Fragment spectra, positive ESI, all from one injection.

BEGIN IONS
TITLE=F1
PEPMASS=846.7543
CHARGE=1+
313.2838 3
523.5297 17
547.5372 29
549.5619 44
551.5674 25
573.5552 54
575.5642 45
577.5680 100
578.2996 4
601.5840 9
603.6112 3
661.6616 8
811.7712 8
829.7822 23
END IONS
Tentative composition C53H100NO6+. Elutes at 1664 s.

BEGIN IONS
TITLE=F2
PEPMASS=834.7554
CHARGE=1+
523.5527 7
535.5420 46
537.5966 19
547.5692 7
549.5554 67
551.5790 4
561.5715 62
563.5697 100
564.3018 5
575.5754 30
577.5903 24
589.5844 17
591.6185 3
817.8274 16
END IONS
Ion formula C52H100NO6+; adduct and structure open. A better scan would help confirm this. Elutes at 1668 s.

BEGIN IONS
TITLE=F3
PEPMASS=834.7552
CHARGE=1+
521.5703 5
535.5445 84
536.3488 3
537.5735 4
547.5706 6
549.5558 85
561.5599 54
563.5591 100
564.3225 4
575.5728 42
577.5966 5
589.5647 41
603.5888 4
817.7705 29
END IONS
Ion formula C52H100NO6+; adduct and structure open. A better scan would help confirm this. Elutes at 1658 s.

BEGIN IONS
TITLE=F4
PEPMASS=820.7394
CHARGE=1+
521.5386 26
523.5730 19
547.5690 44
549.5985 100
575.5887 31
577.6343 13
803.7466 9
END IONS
Ion formula C51H98NO6+; adduct and structure open. Likely class: Glycerolipids. A better scan would help confirm this. Elutes at 1652 s.
Fragment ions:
- 549.5985 = C38H77O+

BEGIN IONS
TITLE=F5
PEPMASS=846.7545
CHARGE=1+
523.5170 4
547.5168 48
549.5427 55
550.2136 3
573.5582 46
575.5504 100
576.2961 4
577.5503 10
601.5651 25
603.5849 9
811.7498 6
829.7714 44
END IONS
Tentative composition C53H100NO6+. Elutes at 1653 s.

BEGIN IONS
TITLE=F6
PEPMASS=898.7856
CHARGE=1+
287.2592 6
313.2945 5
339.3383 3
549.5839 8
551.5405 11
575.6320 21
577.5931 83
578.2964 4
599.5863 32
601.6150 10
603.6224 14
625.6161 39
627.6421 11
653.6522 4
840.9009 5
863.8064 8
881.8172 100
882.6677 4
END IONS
Tentative composition C57H104NO6+. Elutes at 1665 s.
Fragment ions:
- 287.2592 = C17H35O3+
- 551.5405 = C36H71O3+
- 577.5931 = C39H77O2+

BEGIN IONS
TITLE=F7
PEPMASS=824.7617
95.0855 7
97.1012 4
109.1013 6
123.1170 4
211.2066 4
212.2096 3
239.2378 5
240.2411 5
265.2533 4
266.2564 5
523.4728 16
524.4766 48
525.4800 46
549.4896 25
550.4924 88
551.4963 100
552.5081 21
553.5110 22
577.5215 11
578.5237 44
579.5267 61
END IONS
Tentative composition C51H100NO6+. The selected precursor is its M+2 isotope peak. Elutes at 1673 s.

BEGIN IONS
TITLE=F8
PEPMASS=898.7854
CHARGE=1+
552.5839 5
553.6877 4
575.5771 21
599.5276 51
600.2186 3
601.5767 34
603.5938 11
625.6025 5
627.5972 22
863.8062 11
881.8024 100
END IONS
Tentative composition C57H104NO6+. Elutes at 1655 s.
Fragment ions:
- 575.5771 = C39H75O2+
- 599.5276 = C39H69NO3+•
- 601.5767 = C37H77O5+
- 627.5972 = C42H77NO2+•

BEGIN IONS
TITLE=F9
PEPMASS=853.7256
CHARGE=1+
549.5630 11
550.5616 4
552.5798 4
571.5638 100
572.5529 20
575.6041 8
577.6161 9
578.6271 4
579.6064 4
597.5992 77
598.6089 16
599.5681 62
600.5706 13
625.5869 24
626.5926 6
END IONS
Ion formula C53H98NaO6+; adduct and structure open. A better scan would help confirm this. Elutes at 1674 s.

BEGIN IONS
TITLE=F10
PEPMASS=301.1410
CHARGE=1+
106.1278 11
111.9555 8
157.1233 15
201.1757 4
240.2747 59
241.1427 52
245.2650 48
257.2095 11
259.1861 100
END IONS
Tentative composition C16H22NaO4+. Much of the strong signal is not assigned to this ion. Elutes at 1654 s.

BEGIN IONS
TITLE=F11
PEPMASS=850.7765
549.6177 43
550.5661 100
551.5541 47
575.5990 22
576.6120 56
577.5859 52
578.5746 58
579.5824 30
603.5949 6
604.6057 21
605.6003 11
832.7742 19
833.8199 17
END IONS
Tentative composition C53H102NO6+. The selected precursor is its M+2 isotope peak. Elutes at 1673 s.

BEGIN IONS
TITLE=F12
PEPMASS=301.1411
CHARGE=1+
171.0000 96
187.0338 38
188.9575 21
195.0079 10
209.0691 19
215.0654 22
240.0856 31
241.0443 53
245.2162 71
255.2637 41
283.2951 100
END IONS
Tentative composition C16H22NaO4+. Elutes at 1646 s.

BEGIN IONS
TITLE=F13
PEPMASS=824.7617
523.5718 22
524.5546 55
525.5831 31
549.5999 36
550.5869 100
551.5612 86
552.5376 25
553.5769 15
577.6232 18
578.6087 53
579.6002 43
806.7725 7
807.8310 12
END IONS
Ion formula C51H100NO6+; adduct and structure open. The selected precursor is its M+2 isotope peak. Elutes at 1673 s.

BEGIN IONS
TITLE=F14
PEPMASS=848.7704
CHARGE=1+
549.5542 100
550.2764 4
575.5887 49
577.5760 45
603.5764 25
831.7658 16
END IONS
Tentative composition C53H102NO6+. A better scan would help confirm this. Elutes at 1671 s.

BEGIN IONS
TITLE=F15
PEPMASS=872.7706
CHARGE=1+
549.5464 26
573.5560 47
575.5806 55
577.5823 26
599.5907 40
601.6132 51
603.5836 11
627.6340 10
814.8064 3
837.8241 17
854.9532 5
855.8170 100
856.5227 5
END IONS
Tentative composition C55H102NO6+. Elutes at 1658 s.

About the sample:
Source: Homo sapiens
Acquired on: LTQ Orbitrap Velos
Strain: HEK293T cell line
Genotype: empty vector control
Material: cultured cells (lipid extract)
Method: positive ion mode lipidomics, LC-MS/MS
Dataset: A global lipid map defines a network essential for Zika virus replication
